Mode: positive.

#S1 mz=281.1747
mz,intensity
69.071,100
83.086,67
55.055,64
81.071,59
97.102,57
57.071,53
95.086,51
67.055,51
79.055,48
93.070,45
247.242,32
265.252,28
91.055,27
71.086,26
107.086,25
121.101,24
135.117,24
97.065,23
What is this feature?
Ion formula probably C16H25O4+. This spectrum alone may not be enough to confirm it. Energy setting: 27.5.
Peak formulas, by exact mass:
- 55.055: C4H7+
- 57.071: C4H9+
- 67.055: C5H7+
- 69.071: C5H9+
- 71.086: C5H11+
- 79.055: C6H7+
- 81.071: C6H9+
- 83.086: C6H11+
- 91.055: C7H7+
- 93.070: C7H9+
- 95.086: C7H11+
- 97.065: C6H9O+
- 97.102: C7H13+
- 107.086: C8H11+
- 121.101: C9H13+
- 135.117: C10H15+

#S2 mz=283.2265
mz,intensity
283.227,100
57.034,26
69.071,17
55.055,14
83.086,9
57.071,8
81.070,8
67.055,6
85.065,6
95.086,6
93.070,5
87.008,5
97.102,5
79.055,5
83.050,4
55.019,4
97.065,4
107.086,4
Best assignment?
Tentatively the lipid MG 14:1 (C17H32O4, [M+H-H2O]+). Energy setting: 27.5.
Peak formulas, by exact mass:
- 55.019: C3H3O+
- 55.055: C4H7+
- 57.034: C3H5O+
- 57.071: C4H9+
- 67.055: C5H7+
- 69.071: C5H9+
- 79.055: C6H7+
- 81.070: C6H9+
- 83.050: C5H7O+
- 83.086: C6H11+
- 85.065: C5H9O+
- 87.008: C3H3O3+
- 93.070: C7H9+
- 95.086: C7H11+
- 97.065: C6H9O+
- 97.102: C7H13+
- 107.086: C8H11+
- 283.227: C17H31O3+ (precursor)

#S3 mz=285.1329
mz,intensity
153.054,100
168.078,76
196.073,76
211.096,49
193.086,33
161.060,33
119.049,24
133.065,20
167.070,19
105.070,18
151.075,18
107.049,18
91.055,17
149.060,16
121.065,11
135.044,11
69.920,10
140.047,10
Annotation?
Ion C14H21O6+, likely [M+H]+ of C14H20O6; structure open. Energy setting: 27.5.
Peak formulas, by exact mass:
- 91.055: C7H7+
- 105.070: C8H9+
- 107.049: C7H7O+
- 119.049: C8H7O+
- 121.065: C8H9O+
- 133.065: C9H9O+
- 135.044: C8H7O2+
- 140.047: C7H8O3+•
- 149.060: C9H9O2+
- 151.075: C9H11O2+
- 153.054: C8H9O3+
- 167.070: C9H11O3+
- 168.078: C9H12O3+•
- 193.086: C11H13O3+
- 196.073: C10H12O4+•
- 211.096: C11H15O4+

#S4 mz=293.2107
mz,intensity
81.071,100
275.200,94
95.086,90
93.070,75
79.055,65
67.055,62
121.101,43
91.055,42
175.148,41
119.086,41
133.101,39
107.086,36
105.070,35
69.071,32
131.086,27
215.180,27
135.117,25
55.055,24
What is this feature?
Ion C18H29O3+, likely [M+H]+ of C18H28O3; structure open. Energy setting: 27.5.
Peak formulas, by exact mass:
- 55.055: C4H7+
- 67.055: C5H7+
- 69.071: C5H9+
- 79.055: C6H7+
- 81.071: C6H9+
- 91.055: C7H7+
- 93.070: C7H9+
- 95.086: C7H11+
- 105.070: C8H9+
- 107.086: C8H11+
- 119.086: C9H11+
- 121.101: C9H13+
- 131.086: C10H11+
- 133.101: C10H13+
- 135.117: C10H15+
- 175.148: C13H19+
- 215.180: C16H23+
- 275.200: C18H27O2+

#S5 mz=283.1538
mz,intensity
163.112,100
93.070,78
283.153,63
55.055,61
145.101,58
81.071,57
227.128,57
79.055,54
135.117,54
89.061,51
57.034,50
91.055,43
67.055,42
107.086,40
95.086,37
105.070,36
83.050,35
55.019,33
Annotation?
Ion C15H23O5+, likely [M+H]+ of C15H22O5; structure open. Energy setting: 27.5.
Peak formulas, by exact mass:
- 55.019: C3H3O+
- 55.055: C4H7+
- 57.034: C3H5O+
- 67.055: C5H7+
- 79.055: C6H7+
- 81.071: C6H9+
- 83.050: C5H7O+
- 89.061: C4H9O2+
- 91.055: C7H7+
- 93.070: C7H9+
- 95.086: C7H11+
- 105.070: C8H9+
- 107.086: C8H11+
- 135.117: C10H15+
- 145.101: C11H13+
- 163.112: C11H15O+
- 227.128: C12H19O4+
- 283.153: C15H23O5+ (precursor)

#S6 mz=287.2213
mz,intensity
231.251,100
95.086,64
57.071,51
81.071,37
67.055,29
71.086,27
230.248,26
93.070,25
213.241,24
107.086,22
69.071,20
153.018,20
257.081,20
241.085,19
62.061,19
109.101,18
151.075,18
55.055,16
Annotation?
Ion formula probably C16H31O4+. Energy setting: 27.5.
Peak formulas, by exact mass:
- 55.055: C4H7+
- 57.071: C4H9+
- 67.055: C5H7+
- 69.071: C5H9+
- 71.086: C5H11+
- 81.071: C6H9+
- 93.070: C7H9+
- 95.086: C7H11+
- 107.086: C8H11+
- 109.101: C8H13+
- 151.075: C9H11O2+

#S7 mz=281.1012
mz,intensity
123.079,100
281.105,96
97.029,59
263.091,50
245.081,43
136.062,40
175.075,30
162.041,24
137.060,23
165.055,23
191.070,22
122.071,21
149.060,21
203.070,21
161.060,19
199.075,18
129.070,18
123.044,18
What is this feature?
Losses from the precursor: H2O to 263.091, 2 H2O to 245.081, C5H8O4 to 149.060. Fragments with one fitting formula: 162.041 C6H4N5O+, 136.062 C5H6N5+, 129.070 C10H9+, 123.044 C7H7O2+, 122.071 C6H8N3+, 97.029 C5H5O2+. No formula scored well. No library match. Energy setting: 27.5.

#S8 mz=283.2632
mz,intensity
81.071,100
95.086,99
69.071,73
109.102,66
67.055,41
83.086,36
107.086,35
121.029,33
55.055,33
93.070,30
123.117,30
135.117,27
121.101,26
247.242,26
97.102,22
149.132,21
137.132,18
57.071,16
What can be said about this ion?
Ion C18H35O2+, likely [M+H]+ of C18H34O2; structure open. Energy setting: 27.5.
Peak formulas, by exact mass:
- 55.055: C4H7+
- 57.071: C4H9+
- 67.055: C5H7+
- 69.071: C5H9+
- 81.071: C6H9+
- 83.086: C6H11+
- 93.070: C7H9+
- 95.086: C7H11+
- 97.102: C7H13+
- 107.086: C8H11+
- 109.102: C8H13+
- 121.101: C9H13+
- 123.117: C9H15+
- 135.117: C10H15+
- 137.132: C10H17+
- 149.132: C11H17+
- 247.242: C18H31+

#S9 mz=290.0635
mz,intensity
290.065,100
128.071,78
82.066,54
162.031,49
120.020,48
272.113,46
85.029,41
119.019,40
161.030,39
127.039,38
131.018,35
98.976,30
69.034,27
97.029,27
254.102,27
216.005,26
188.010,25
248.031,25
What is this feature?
Fragments with one fitting formula: 128.071 C6H10NO2+, 127.039 C6H7O3+, 97.029 C5H5O2+, 82.066 C5H8N+. Candidate ion formulas, none certain: C12H11F3NO4+ 0.14; C7H17NO9P+ 0.12. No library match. Energy setting: 27.5.

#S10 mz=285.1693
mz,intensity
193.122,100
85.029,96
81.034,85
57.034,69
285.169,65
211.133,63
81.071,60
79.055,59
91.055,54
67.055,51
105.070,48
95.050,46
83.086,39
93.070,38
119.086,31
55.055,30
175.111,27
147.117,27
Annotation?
Ion C15H25O5+, likely [M+H]+ of C15H24O5; structure open. Class: Fatty Acyls. Energy setting: 27.5.
Peak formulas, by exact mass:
- 55.055: C4H7+
- 57.034: C3H5O+
- 67.055: C5H7+
- 79.055: C6H7+
- 81.034: C5H5O+
- 81.071: C6H9+
- 83.086: C6H11+
- 85.029: C4H5O2+
- 91.055: C7H7+
- 93.070: C7H9+
- 95.050: C6H7O+
- 105.070: C8H9+
- 119.086: C9H11+
- 147.117: C11H15+
- 175.111: C12H15O+
- 193.122: C12H17O2+
- 211.133: C12H19O3+
- 285.169: C15H25O5+ (precursor)
Candidates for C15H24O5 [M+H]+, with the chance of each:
- O=C(CCCCCCCc1ccco1)OCC(O)CO (in silico) (0.11)
- CCC=CCC1C(=O)CCC1CC(=O)OCC(O)CO (0.10)
- not listed (0.79)

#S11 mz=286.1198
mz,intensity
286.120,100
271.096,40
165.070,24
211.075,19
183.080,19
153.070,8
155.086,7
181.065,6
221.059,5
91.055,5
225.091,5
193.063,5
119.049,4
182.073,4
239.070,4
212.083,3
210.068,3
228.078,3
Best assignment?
Reads as calcium adduct ion (CaC11H22N2O4+). Energy setting: 27.5.

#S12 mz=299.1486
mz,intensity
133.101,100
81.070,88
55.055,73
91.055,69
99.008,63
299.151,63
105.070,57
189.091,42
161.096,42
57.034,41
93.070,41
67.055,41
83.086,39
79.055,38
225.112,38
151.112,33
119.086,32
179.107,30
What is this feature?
Ion C15H23O6+, likely [M+H]+ of C15H22O6; structure open. Energy setting: 27.5.
Peak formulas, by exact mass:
- 55.055: C4H7+
- 57.034: C3H5O+
- 67.055: C5H7+
- 79.055: C6H7+
- 81.070: C6H9+
- 83.086: C6H11+
- 91.055: C7H7+
- 93.070: C7H9+
- 99.008: C4H3O3+
- 105.070: C8H9+
- 119.086: C9H11+
- 133.101: C10H13+
- 151.112: C10H15O+
- 161.096: C11H13O+
- 179.107: C11H15O2+
- 189.091: C12H13O2+
- 225.112: C12H17O4+
- 299.151: C15H23O6+ (precursor)

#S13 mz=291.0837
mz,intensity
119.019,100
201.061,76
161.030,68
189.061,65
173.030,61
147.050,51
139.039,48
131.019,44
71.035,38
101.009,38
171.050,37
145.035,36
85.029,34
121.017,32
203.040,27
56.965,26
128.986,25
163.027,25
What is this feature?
Fragments with one fitting formula: 139.039 C7H7O3+, 85.029 C4H5O2+. No formula scored well. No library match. Energy setting: 27.5.

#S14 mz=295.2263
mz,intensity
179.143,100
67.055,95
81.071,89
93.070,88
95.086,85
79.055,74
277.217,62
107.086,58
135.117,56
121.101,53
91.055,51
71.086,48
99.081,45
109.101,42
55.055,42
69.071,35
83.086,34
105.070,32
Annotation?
Tentatively the lipid FA 18:3;O (C18H30O3, [M+H]+). Energy setting: 27.5.
Peak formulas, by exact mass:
- 55.055: C4H7+
- 67.055: C5H7+
- 69.071: C5H9+
- 71.086: C5H11+
- 79.055: C6H7+
- 81.071: C6H9+
- 83.086: C6H11+
- 91.055: C7H7+
- 93.070: C7H9+
- 95.086: C7H11+
- 99.081: C6H11O+
- 105.070: C8H9+
- 107.086: C8H11+
- 109.101: C8H13+
- 121.101: C9H13+
- 135.117: C10H15+
- 179.143: C12H19O+
- 277.217: C18H29O2+

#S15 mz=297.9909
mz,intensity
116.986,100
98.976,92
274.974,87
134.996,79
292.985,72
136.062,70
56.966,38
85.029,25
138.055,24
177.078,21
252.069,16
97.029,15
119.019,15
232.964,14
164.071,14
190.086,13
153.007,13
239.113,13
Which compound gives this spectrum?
Reads as calcium adduct ion (CaC15H7O3Na+). Energy setting: 27.5.

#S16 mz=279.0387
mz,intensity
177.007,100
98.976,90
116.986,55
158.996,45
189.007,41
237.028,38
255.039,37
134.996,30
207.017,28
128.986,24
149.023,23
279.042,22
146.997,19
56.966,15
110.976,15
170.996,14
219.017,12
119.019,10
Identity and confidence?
Reads as calcium adduct ion (CaC8H15O8+). Energy setting: 27.5.

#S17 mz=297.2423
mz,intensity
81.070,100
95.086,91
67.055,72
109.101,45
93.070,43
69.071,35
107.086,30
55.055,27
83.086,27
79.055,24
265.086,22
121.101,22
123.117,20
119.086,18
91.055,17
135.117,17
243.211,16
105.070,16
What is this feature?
Tentatively the lipid FA 18:1;O2 (C18H34O4, [M+H-H2O]+). Energy setting: 27.5.
Peak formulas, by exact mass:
- 55.055: C4H7+
- 67.055: C5H7+
- 69.071: C5H9+
- 79.055: C6H7+
- 81.070: C6H9+
- 83.086: C6H11+
- 91.055: C7H7+
- 93.070: C7H9+
- 95.086: C7H11+
- 105.070: C8H9+
- 107.086: C8H11+
- 109.101: C8H13+
- 119.086: C9H11+
- 121.101: C9H13+
- 123.117: C9H15+
- 135.117: C10H15+
- 243.211: C18H27+

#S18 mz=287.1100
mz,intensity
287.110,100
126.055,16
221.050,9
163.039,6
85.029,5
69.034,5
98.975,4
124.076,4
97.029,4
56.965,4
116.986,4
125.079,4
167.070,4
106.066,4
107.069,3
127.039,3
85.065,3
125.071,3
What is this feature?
Fragments with one fitting formula: 126.055 C6H8NO2+, 125.071 C6H9N2O+, 124.076 C7H10NO+, 106.066 C7H8N+, 97.029 C5H5O2+, 85.065 C5H9O+, 85.029 C4H5O2+. No formula scored well. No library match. Energy setting: 27.5.

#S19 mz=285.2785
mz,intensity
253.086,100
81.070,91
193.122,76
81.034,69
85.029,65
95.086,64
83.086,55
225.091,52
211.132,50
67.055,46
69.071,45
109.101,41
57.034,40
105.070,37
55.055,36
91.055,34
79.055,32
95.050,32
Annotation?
Ion C18H37O2+, likely [M+H]+ of C18H36O2; structure open. Energy setting: 27.5.

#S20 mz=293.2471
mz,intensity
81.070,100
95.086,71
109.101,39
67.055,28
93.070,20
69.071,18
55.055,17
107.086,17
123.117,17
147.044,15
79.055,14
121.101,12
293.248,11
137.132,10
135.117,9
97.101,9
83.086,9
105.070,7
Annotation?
Tentatively the lipid FA 18:3 methyl ester (C19H32O2, [M+H]+). Energy setting: 27.5.
Peak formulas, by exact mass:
- 55.055: C4H7+
- 67.055: C5H7+
- 69.071: C5H9+
- 79.055: C6H7+
- 81.070: C6H9+
- 83.086: C6H11+
- 93.070: C7H9+
- 95.086: C7H11+
- 97.101: C7H13+
- 105.070: C8H9+
- 107.086: C8H11+
- 109.101: C8H13+
- 121.101: C9H13+
- 123.117: C9H15+
- 135.117: C10H15+
- 137.132: C10H17+
- 293.248: C19H33O2+ (precursor)

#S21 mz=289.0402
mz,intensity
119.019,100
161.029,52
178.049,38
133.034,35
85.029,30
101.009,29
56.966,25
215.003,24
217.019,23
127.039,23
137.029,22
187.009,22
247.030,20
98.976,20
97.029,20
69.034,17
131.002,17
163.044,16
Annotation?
Losses from the precursor: C2H2O to 247.030. Fragments with one fitting formula: 85.029 C4H5O2+. No formula scored well. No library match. Energy setting: 27.5.

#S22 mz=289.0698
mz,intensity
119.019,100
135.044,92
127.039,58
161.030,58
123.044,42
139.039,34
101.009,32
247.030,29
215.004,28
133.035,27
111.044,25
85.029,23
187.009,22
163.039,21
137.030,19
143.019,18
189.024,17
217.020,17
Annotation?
Fragments with one fitting formula: 139.039 C7H7O3+, 127.039 C6H7O3+, 123.044 C7H7O2+, 111.044 C6H7O2+, 85.029 C4H5O2+. No formula scored well. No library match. Energy setting: 27.5.

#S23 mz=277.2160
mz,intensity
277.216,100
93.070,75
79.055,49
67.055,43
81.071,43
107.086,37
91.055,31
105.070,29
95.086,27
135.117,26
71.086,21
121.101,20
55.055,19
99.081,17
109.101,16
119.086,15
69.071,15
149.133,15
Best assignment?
Tentatively the lipid FA 18:3;O (C18H30O3, [M+H-H2O]+). Energy setting: 27.5.
Peak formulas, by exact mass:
- 55.055: C4H7+
- 67.055: C5H7+
- 69.071: C5H9+
- 71.086: C5H11+
- 79.055: C6H7+
- 81.071: C6H9+
- 91.055: C7H7+
- 93.070: C7H9+
- 95.086: C7H11+
- 99.081: C6H11O+
- 105.070: C8H9+
- 107.086: C8H11+
- 109.101: C8H13+
- 119.086: C9H11+
- 121.101: C9H13+
- 135.117: C10H15+
- 149.133: C11H17+
- 277.216: C18H29O2+ (precursor)

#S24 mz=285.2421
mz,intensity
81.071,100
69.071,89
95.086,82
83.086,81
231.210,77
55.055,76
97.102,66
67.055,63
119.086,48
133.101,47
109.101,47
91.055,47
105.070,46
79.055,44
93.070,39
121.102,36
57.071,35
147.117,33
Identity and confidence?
Composition C17H33O3+; not identified further. Class: Fatty Acyls. Energy setting: 27.5.
Peak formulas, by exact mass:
- 55.055: C4H7+
- 57.071: C4H9+
- 67.055: C5H7+
- 69.071: C5H9+
- 79.055: C6H7+
- 81.071: C6H9+
- 83.086: C6H11+
- 91.055: C7H7+
- 93.070: C7H9+
- 95.086: C7H11+
- 97.102: C7H13+
- 105.070: C8H9+
- 109.101: C8H13+
- 119.086: C9H11+
- 121.102: C9H13+
- 133.101: C10H13+
- 147.117: C11H15+
- 231.210: C17H27+

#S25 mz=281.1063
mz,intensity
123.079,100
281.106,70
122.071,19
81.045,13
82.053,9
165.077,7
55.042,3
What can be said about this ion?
Tentatively Cc1ncc(Cn2c(C)c(CCO)sc2=O)c(N)n1 (C12H16N4O2S, [M+H]+). Energy setting: 27.5.
Peak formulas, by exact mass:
- 81.045: C4H5N2+
- 122.071: C6H8N3+
- 123.079: C6H9N3+•
- 165.077: C7H9N4O+
- 281.106: C12H17N4O2S+ (precursor)
Candidates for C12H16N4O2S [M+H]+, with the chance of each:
- Cc1ncc(Cn2c(C)c(CCO)sc2=O)c(N)n1 (0.66)
- not listed (0.34)

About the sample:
Study organism: Cinnamomum camphora
Instrument: Q Exactive
Study: Reference metabolome of Cinnamomum camphora, several tissues, redundant spectra removed
